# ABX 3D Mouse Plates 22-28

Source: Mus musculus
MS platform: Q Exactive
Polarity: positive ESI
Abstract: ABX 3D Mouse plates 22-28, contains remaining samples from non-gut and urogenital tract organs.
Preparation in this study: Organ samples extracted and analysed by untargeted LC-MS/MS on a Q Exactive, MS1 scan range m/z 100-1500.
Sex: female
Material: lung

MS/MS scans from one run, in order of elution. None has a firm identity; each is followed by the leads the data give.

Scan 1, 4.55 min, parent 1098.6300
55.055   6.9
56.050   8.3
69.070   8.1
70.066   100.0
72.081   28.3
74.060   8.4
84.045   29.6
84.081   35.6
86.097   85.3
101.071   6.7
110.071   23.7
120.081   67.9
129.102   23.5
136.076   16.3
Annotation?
By mass alone: 136.076 C8H10NO+, 129.102 C6H13N2O+, 120.081 C8H10N+, 110.071 C5H8N3+, 101.071 C4H9N2O+, 86.097 C5H12N+, 84.081 C5H10N+, 84.045 C4H6NO+, 74.060 C3H8NO+, 72.081 C4H10N+, 70.066 C4H8N+, 69.070 C5H9+, 56.050 C3H6N+, 55.055 C4H7+. Often a marker: 136.076 (tyrosine immonium), 120.081 (phenylalanine immonium), 110.071 (histidine immonium); isomers are possible.

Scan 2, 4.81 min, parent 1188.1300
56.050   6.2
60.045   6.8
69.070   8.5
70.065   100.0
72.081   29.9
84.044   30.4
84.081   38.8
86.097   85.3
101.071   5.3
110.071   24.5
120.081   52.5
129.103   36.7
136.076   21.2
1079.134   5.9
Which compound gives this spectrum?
By mass alone: 136.076 C8H10NO+, 129.103 C6H13N2O+, 120.081 C8H10N+, 110.071 C5H8N3+, 101.071 C4H9N2O+, 86.097 C5H12N+, 84.081 C5H10N+, 84.044 C4H6NO+, 72.081 C4H10N+, 70.065 C4H8N+, 69.070 C5H9+, 60.045 C2H6NO+, 56.050 C3H6N+. Often a marker: 136.076 (tyrosine immonium), 120.081 (phenylalanine immonium), 110.071 (histidine immonium); isomers are possible.

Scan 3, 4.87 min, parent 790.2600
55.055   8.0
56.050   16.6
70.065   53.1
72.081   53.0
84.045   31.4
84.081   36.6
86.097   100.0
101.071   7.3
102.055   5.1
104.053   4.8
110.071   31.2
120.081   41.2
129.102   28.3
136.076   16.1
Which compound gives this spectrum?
By mass alone: 136.076 C8H10NO+, 129.102 C6H13N2O+, 120.081 C8H10N+, 110.071 C5H8N3+, 102.055 C4H8NO2+, 101.071 C4H9N2O+, 86.097 C5H12N+, 84.081 C5H10N+, 84.045 C4H6NO+, 72.081 C4H10N+, 70.065 C4H8N+, 56.050 C3H6N+, 55.055 C4H7+. Often a marker: 136.076 (tyrosine immonium), 120.081 (phenylalanine immonium), 110.071 (histidine immonium); isomers are possible.

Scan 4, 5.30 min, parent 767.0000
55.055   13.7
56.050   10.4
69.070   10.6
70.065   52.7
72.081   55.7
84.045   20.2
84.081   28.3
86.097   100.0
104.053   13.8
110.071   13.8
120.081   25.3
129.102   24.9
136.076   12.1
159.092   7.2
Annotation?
By mass alone: 159.092 C10H11N2+, 136.076 C8H10NO+, 120.081 C8H10N+, 110.071 C5H8N3+, 86.097 C5H12N+, 84.081 C5H10N+, 84.045 C4H6NO+, 72.081 C4H10N+, 70.065 C4H8N+, 69.070 C5H9+, 56.050 C3H6N+, 55.055 C4H7+. Often a marker: 120.081 (phenylalanine immonium), 86.097 (leucine or isoleucine immonium), 84.081 (lysine or pipecolate immonium); isomers are possible.

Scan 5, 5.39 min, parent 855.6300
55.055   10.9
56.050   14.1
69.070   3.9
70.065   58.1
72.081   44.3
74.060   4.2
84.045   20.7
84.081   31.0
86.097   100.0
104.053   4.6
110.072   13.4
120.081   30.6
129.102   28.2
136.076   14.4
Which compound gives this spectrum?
By mass alone: 136.076 C8H10NO+, 129.102 C6H13N2O+, 120.081 C8H10N+, 110.072 C5H8N3+, 86.097 C5H12N+, 84.081 C5H10N+, 84.045 C4H6NO+, 72.081 C4H10N+, 70.065 C4H8N+, 56.050 C3H6N+, 55.055 C4H7+. Often a marker: 120.081 (phenylalanine immonium), 86.097 (leucine or isoleucine immonium), 84.081 (lysine or pipecolate immonium); isomers are possible.

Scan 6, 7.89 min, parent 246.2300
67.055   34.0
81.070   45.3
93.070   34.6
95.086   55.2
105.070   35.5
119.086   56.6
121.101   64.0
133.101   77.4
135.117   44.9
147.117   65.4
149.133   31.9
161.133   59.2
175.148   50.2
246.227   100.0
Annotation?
No annotation.

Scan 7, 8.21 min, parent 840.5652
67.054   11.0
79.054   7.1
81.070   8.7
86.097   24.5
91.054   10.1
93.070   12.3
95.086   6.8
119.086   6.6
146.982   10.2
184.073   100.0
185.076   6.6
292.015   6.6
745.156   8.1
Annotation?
Ion formula probably C46H81NO10P+. What was isolated is the M+2 isotope of that ion.

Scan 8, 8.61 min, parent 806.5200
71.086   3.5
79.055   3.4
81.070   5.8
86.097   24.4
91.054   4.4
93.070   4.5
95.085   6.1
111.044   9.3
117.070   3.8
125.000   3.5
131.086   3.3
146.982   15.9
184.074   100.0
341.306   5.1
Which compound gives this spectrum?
By mass alone: 111.044 C6H7O2+, 95.085 C7H11+, 86.097 C5H12N+, 81.070 C6H9+.

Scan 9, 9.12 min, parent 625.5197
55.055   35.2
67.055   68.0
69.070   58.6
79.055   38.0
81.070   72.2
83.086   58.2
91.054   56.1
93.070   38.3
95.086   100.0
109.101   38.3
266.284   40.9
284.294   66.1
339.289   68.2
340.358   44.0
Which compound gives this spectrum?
C41H69O4+; most likely C41H70O5 as [M+H-H2O]+. No structure assigned. Likely class: Glycerolipids.
Annotated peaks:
  55.055 C4H7+
  67.055 C5H7+
  69.070 C5H9+
  79.055 C6H7+
  81.070 C6H9+
  83.086 C6H11+
  91.054 C7H7+
  93.070 C7H9+
  95.086 C7H11+
  109.101 C8H13+
  339.289 C21H39O3+

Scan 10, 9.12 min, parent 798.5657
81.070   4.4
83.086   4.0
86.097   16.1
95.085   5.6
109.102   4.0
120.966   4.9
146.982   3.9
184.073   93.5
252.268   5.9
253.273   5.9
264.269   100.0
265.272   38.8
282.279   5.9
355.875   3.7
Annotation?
By mass alone: 95.085 C7H11+, 86.097 C5H12N+.
